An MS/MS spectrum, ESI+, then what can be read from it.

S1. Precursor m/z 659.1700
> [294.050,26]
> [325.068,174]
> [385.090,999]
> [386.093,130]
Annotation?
Tentative formulas, best first: C30H31N2O15+, score 0.08. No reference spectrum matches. Observed at 431 s.

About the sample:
Instrument: Q-Exactive plus
Sample: run type: standard; method: MS1 resolution 17K, TOP8; material: NIH standard mixture; dose: concentration level 1
Project: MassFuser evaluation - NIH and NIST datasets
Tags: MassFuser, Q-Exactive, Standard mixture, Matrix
